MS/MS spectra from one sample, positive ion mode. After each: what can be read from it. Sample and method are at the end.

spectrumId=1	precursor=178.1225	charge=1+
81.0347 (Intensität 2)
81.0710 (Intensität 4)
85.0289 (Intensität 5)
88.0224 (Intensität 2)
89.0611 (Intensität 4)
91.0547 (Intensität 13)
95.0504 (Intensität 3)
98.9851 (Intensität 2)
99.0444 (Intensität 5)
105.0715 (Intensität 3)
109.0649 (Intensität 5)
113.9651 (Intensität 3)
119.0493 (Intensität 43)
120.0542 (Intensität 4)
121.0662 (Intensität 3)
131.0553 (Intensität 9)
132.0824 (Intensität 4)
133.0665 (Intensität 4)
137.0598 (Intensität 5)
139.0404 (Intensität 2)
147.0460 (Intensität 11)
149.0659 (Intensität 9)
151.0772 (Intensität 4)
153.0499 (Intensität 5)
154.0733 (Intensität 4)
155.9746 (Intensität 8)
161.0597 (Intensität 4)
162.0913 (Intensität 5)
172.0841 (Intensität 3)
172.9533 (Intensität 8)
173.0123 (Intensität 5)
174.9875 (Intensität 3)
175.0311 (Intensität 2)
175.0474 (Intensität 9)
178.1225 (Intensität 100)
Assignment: Losses from the precursor: C3H9N to 119.0493. Assigned ions: 162.0913 C10H12NO+, 119.0493 C8H7O+, 109.0649 C7H9O+, 91.0547 C7H7+. C11H16NO+; most likely C11H15NO as [M+H]+. No structure assigned. tR 0.5 min.

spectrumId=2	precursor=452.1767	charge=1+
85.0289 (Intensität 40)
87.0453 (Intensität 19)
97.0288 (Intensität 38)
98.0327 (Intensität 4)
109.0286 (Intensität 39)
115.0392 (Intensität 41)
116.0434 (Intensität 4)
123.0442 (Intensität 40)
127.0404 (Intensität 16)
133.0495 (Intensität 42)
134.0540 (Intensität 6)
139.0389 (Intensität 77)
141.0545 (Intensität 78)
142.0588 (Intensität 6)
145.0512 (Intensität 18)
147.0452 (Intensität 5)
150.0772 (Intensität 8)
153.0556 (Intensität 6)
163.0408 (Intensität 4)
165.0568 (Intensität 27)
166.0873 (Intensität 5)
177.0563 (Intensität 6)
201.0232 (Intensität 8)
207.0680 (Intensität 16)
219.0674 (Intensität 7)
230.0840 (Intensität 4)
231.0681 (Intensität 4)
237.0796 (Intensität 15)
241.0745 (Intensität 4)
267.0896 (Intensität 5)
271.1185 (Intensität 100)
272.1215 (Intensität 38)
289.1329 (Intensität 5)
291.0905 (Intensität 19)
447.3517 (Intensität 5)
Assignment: Tentative composition C18H30NO12+. tR 0.6 min.

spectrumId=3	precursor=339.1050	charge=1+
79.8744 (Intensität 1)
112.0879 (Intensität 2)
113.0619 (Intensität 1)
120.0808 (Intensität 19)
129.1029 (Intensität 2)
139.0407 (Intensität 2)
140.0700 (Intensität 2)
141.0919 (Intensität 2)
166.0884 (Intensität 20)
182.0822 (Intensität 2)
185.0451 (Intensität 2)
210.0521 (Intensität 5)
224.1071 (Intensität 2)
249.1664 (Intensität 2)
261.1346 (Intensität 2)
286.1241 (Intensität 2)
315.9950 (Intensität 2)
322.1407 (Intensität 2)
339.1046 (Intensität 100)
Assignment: Small ions: 129.1029 C6H13N2O+, 120.0808 C8H10N+. No formula scored well. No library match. tR 0.6 min.

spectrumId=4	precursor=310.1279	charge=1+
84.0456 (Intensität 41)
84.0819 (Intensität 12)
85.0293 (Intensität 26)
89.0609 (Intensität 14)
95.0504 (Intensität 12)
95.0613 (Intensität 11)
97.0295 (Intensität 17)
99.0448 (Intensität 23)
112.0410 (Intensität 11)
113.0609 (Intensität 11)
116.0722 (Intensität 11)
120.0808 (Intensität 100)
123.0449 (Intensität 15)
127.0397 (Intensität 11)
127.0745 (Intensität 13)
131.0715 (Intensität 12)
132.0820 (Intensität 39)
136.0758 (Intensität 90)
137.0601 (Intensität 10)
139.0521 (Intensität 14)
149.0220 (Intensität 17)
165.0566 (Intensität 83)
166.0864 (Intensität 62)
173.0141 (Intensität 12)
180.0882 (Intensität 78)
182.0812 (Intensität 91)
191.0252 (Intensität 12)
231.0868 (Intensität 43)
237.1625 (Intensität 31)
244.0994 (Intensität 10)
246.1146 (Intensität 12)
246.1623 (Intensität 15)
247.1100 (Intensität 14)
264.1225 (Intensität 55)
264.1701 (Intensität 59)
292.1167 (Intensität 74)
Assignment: Losses from the precursor: H2O to 292.1167, CH2O2 to 264.1225. Candidate ion formulas, none certain: C15H20NO6+ (score 0.93, explains 55%). The first would be C15H19NO6 as [M+H]+. Under C15H20NO6+: fragments: 292.1167 C15H18NO5+, 182.0812 C9H12NO3+, 136.0758 C8H10NO+, 120.0808 C8H10N+. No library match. tR 0.6 min.

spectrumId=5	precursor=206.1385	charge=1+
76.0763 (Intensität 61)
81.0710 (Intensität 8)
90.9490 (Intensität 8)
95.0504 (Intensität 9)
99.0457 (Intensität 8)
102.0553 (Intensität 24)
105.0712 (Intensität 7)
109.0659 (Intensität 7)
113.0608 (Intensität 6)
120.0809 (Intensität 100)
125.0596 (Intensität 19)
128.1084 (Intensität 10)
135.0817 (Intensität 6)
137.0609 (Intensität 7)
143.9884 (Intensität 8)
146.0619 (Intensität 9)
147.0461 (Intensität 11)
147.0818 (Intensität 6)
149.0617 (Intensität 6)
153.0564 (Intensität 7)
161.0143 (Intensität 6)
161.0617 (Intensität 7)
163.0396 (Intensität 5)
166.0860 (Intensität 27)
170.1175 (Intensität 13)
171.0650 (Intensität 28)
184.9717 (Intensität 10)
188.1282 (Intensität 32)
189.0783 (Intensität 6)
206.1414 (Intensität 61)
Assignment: Losses from the precursor: H2O to 188.1282, 2 H2O to 170.1175. Small ions: 102.0553 C4H8NO2+, 76.0763 C3H10NO+. Candidate ion formulas, none certain: C9H20NO4+ (score 0.91, explains 44%). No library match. tR 0.6 min.

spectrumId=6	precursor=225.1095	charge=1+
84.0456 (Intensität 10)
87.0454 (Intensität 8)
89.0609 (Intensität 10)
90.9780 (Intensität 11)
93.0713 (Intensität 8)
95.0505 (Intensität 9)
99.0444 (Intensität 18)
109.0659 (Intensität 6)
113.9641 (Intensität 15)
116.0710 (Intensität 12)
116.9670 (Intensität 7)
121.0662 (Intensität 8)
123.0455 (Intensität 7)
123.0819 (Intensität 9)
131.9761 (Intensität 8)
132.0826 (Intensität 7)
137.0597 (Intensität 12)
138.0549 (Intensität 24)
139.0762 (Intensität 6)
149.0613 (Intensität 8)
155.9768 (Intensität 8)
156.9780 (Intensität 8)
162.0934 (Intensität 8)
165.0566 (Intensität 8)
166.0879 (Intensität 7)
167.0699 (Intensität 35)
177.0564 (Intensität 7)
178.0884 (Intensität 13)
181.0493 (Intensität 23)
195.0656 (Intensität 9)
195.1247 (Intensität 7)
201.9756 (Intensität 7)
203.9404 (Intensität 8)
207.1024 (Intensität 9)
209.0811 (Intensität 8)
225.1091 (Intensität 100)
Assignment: Small ions: 116.0710 C5H10NO2+, 99.0444 C5H7O2+. No formula scored well. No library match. tR 0.6 min.

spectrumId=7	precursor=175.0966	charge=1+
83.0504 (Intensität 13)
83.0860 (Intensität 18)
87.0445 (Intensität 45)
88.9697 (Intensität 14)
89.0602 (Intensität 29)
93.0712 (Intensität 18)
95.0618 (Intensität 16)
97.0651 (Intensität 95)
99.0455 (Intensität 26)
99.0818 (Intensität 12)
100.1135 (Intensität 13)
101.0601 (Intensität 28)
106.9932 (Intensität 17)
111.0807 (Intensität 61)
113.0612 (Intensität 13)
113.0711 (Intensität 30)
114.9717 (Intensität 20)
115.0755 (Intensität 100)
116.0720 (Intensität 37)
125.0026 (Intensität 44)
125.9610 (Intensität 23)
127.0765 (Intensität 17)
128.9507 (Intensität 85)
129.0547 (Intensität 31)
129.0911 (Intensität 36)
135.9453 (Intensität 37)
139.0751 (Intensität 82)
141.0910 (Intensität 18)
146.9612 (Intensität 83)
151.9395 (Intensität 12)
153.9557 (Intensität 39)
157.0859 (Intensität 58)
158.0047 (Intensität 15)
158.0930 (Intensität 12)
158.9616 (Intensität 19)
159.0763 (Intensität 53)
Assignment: Losses from the precursor: H2O to 157.0859, 2 H2O to 139.0751, C2H4O2 to 115.0755, CH2O2 + H2O to 111.0807. Assigned ions: 115.0755 C6H11O2+, 97.0651 C6H9O+. C8H15O4+; most likely C8H14O4 as [M+H]+. No structure assigned. tR 0.6 min.

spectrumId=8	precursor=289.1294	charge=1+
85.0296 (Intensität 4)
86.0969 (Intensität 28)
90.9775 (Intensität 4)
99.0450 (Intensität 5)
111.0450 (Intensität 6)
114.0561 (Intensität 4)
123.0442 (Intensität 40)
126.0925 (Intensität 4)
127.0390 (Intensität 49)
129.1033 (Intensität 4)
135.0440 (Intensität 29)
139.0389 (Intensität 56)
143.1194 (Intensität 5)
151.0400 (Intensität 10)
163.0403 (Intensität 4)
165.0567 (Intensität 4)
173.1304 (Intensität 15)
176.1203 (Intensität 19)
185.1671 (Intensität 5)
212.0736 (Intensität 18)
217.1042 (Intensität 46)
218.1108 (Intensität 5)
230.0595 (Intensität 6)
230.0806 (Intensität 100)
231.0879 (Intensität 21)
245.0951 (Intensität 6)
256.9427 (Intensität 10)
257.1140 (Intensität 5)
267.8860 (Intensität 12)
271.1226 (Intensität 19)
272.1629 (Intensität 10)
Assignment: Small ions: 139.0389 C7H7O3+, 127.0390 C6H7O3+, 123.0442 C7H7O2+, 86.0969 C5H12N+. Candidate ion formulas, none certain: C14H17N4O3+ (score 0.90, explains 55%). The first would be C14H16N4O3 as [M+H]+. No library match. tR 0.6 min.

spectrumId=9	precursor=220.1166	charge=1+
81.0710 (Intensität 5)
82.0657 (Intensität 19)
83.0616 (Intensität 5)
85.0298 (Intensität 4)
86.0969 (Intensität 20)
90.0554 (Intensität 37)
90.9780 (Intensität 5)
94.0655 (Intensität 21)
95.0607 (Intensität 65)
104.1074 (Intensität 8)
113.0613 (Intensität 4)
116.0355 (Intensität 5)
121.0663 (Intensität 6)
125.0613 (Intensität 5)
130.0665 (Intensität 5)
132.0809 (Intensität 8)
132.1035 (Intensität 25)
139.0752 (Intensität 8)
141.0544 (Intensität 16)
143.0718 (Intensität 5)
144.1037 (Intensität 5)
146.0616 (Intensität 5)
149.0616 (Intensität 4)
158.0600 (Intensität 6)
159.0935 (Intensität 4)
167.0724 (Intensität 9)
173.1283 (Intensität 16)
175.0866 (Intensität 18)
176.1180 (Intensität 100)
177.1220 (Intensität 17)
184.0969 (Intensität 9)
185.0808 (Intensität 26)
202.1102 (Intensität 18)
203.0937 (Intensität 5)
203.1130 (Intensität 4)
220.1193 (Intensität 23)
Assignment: Losses from the precursor: H2O + NH3 to 185.0808. Tentative composition C9H18NO5+. Some main peaks are unassigned, so the spectrum may be mixed. tR 0.6 min.

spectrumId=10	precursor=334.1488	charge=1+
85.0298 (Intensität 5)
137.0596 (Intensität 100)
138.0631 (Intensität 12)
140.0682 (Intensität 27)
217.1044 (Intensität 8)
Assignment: Tentatively vanilloloside, COc1cc(CO)ccc1OC1OC(CO)C(O)C(O)C1O or a related isomer (C14H20O8, [M+NH4]+). tR 0.6 min.
Ranked candidates for C14H20O8 [M+NH4]+: 0.25 vanilloloside, COc1cc(CO)ccc1OC1OC(CO)C(O)C(O)C1O; 0.03 COc1ccc(CO)cc1OC1OC(CO)C(O)C(O)C1O (in silico); 0.72 not listed

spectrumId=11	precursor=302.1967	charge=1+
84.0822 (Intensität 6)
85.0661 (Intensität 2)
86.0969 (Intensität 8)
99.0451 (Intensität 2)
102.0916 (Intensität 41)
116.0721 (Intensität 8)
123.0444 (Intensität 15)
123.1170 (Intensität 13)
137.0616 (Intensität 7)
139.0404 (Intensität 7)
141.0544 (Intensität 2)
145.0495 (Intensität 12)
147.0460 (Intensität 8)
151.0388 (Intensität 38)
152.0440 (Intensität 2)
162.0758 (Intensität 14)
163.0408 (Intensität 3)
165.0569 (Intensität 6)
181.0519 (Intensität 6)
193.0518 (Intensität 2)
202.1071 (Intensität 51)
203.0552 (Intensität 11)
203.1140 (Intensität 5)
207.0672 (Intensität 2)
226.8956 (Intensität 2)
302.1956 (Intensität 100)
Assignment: Main product ions: 202.1071 C9H16NO4+, 102.0916 C5H12NO+. Tentative composition C15H28NO5+. tR 0.6 min.
Ranked candidates for C15H27NO5 [M+H]+: 0.22 CC1(C)CC(O)CC(C)(C)N1CCOC(=O)CCC(=O)O; 0.08 CC1(C)CC(O)CC(C)(C)N1CCOC(=O)CCOC=O; 0.70 not listed

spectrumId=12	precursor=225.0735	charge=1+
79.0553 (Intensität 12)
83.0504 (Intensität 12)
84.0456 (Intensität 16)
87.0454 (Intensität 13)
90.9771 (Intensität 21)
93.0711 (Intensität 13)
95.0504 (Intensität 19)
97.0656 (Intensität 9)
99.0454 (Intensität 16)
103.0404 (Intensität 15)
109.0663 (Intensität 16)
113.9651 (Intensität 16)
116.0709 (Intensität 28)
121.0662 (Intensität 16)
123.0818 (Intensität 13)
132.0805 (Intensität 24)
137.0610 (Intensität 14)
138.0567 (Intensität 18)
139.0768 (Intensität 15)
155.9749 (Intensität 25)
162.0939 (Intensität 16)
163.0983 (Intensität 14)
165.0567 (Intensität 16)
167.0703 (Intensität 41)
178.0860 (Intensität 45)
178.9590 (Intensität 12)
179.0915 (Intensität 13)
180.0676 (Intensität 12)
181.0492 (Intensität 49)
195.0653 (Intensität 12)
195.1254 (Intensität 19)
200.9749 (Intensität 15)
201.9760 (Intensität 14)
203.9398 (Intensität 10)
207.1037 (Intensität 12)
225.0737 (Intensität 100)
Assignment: Tentative composition C9H14NaO5+. This ion alone may not settle the call. tR 0.6 min.

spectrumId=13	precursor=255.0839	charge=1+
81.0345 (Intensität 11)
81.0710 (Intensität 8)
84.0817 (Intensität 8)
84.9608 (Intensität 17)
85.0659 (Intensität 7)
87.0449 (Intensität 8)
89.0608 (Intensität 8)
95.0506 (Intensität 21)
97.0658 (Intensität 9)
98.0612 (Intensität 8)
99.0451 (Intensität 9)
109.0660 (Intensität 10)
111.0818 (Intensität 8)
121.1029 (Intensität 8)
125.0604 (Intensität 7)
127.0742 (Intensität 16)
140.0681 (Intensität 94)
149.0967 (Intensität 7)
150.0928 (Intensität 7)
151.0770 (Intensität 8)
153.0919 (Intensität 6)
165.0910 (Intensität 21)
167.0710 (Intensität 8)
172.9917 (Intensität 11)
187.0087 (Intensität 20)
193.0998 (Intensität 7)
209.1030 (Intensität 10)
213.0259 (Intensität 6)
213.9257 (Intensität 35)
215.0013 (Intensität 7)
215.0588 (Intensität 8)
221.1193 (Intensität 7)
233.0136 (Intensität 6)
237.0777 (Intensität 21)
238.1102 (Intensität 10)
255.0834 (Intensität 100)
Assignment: Ion formula C10H16NaO6+; adduct and structure open. This ion alone may not settle the call. tR 0.6 min.

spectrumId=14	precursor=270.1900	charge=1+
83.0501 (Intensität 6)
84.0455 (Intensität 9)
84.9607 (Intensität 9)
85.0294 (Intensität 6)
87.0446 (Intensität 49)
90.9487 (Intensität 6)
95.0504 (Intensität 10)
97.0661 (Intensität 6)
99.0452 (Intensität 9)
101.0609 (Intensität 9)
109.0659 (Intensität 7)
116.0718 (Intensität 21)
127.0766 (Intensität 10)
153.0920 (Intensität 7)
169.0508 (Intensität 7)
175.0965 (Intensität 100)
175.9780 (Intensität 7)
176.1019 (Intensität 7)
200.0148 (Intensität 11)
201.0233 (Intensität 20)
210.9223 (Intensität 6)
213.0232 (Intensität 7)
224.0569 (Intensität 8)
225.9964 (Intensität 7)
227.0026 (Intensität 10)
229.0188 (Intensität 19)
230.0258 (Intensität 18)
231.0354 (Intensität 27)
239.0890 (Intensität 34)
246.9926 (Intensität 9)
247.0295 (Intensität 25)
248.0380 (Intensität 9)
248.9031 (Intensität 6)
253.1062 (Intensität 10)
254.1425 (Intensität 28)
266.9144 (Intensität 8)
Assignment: Tentative composition C11H28NO6+. A better scan would help confirm this. tR 0.6 min.

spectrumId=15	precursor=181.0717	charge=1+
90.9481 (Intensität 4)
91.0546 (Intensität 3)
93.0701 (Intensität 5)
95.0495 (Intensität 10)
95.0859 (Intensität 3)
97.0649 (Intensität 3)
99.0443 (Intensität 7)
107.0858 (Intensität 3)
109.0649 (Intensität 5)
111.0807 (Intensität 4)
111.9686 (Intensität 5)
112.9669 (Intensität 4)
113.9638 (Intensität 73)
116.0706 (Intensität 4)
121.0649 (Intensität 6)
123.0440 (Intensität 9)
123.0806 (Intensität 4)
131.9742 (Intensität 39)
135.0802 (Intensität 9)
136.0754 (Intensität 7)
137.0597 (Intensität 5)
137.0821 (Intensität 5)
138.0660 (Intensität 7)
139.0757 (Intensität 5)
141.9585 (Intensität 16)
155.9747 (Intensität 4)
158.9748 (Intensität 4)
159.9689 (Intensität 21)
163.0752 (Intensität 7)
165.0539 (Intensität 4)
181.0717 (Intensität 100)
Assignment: Fragments: 138.0660 C6H8N3O+, 99.0443 C5H7O2+. Tentative composition C7H9N4O2+. Some main peaks are unassigned, so the spectrum may be mixed. tR 0.6 min.

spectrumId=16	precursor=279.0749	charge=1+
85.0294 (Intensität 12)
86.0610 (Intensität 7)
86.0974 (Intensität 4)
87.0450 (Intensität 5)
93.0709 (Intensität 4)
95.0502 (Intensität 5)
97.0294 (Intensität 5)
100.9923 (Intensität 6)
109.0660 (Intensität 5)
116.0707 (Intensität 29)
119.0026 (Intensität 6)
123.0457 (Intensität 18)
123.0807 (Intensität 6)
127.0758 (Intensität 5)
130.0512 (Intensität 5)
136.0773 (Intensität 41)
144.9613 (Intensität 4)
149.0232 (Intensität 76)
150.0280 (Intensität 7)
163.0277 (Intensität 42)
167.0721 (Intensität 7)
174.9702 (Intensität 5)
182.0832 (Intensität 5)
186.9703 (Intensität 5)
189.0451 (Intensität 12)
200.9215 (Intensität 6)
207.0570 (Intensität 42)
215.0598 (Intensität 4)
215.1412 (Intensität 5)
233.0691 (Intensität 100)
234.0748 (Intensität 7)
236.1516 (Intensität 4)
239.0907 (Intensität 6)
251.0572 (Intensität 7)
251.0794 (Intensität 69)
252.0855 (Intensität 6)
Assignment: Losses from the precursor: CO to 251.0794, CH2O2 to 233.0691. Small ions: 123.0807 C8H11O+, 116.0707 C5H10NO2+. No formula scored well. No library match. tR 0.6 min.

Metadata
Listed for the study as a whole: Homo sapiens, environmental samples
Mass spectrometer: Orbitrap (Q-Exactive)
Study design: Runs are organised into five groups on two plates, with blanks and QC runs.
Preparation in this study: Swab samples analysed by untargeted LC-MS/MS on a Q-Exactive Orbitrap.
Material: swab
